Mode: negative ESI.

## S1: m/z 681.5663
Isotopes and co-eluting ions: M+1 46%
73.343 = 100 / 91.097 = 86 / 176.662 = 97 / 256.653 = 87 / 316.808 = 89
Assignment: Tentative composition C41H77O7-. This scan alone may not settle the call. Some main peaks are unassigned, so the spectrum may be mixed. It comes off at 456 s. CE 30.

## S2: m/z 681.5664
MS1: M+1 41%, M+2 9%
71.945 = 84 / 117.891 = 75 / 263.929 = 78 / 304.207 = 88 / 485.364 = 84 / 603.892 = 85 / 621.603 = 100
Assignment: Tentative composition C41H77O7-. Some main peaks are unassigned, so the spectrum may be mixed. It comes off at 461 s. CE 30.

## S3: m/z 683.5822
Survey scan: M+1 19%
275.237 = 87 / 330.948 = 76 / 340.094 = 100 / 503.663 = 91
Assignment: Tentative composition C41H79O7-. It comes off at 496 s. CE 30.

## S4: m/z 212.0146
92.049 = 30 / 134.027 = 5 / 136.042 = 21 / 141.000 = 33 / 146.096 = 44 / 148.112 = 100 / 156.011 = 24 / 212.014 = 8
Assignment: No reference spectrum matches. No confident formula. The spectrum may be mixed. It comes off at 456 s. CE 30.

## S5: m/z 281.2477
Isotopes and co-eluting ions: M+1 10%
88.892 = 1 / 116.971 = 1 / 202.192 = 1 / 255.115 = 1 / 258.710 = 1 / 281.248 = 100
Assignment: Ion formula C18H33O2-; adduct and structure open. It comes off at 459 s. CE 30.

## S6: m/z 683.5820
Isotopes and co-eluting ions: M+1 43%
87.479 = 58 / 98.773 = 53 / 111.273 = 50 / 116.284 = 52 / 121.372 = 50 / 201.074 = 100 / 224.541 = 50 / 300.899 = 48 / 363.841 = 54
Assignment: Tentative composition C41H79O7-. This scan alone may not settle the call. Some main peaks are unassigned, so the spectrum may be mixed. It comes off at 493 s. CE 30.

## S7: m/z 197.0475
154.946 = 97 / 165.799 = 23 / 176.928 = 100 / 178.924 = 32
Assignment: Likely inorganic or metal-containing ion. This scan alone may not settle the call. Confidence 0.78. It comes off at 488 s. CE 30.

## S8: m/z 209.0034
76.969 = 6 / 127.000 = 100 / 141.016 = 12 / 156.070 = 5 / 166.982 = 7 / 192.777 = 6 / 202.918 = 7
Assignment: Likely salt cluster ion: C5H7O6Na2-. This scan alone may not settle the call. Confidence 0.94. The spectrum may be mixed. It comes off at 499 s. CE 30.

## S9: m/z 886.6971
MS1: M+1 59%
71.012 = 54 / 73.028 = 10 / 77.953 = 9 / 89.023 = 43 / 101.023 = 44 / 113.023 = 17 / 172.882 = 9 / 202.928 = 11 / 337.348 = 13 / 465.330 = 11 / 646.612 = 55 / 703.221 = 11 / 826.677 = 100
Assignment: Lipid HexCer 42:1;O3 (C48H93NO9, [M+CH3COO]-); chains and positions are not fixed. It comes off at 451 s. CE 30.

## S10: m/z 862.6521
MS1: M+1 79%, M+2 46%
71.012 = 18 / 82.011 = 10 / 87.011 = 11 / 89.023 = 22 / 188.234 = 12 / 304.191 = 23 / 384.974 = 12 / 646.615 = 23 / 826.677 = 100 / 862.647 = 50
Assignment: Likely the lipid HexCer 42:1;O3 (C48H93NO9, [M+Cl]-). Confidence 0.71. It comes off at 451 s. CE 30.
Annotated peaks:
862.647 = precursor
826.677 = C48H92NO9-
304.191 = C18H26NO3-

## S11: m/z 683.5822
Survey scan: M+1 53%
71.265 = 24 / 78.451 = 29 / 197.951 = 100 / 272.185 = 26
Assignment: Tentative composition C41H79O7-. This scan alone may not settle the call. Some main peaks are unassigned, so the spectrum may be mixed. It comes off at 491 s. CE 30.

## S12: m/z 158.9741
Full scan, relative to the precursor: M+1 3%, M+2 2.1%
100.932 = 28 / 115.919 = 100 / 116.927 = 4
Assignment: Likely inorganic or metal-containing ion. Confidence 0.80. It comes off at 463 s. CE 30.

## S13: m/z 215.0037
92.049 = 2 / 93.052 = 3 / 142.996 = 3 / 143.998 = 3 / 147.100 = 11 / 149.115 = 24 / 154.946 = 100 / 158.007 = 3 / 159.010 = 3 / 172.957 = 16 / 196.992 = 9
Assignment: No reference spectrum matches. Tentative formulas, best first: C10H9Cl2O- (32% of fragment height). The spectrum may be mixed. It comes off at 471 s. CE 30.

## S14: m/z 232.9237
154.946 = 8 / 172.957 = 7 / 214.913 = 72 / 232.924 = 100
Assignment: Likely inorganic or metal-containing ion. Confidence 0.80. It comes off at 484 s. CE 30.

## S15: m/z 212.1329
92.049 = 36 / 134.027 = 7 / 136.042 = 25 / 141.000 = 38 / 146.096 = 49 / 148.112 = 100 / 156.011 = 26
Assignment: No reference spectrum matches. No confident formula. The spectrum may be mixed. It comes off at 468 s. CE 30.

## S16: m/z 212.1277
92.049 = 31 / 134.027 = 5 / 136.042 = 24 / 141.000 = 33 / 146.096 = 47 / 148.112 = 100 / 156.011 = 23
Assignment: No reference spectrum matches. No confident formula. Mass differences fit CH2O2 + H2O to 148.112. The spectrum may be mixed. It comes off at 471 s. CE 30.

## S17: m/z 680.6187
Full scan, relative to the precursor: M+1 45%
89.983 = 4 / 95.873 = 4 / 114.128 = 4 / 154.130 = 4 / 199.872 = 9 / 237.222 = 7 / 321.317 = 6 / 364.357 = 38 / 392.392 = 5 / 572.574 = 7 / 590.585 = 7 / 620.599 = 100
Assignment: Ion formula C42H82NO5-; adduct and structure open. This scan alone may not settle the call. It comes off at 464 s. CE 30.

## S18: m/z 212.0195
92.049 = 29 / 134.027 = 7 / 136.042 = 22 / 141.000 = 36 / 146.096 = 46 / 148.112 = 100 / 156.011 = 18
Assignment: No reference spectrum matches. No confident formula. The spectrum may be mixed. It comes off at 469 s. CE 30.

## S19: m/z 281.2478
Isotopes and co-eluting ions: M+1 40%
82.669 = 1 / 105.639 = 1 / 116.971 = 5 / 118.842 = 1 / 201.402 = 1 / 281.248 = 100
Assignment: Ion formula C18H33O2-; adduct and structure open. This scan alone may not settle the call. It comes off at 490 s. CE 30.

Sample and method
Acquired on: Thermo Q Exactive Plus Orbitrap
Preparation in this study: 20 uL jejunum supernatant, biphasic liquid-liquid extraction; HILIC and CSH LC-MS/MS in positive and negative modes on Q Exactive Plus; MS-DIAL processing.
Sample: run type: pooled QC; method: CSH, negative mode; material: Jejunum
Data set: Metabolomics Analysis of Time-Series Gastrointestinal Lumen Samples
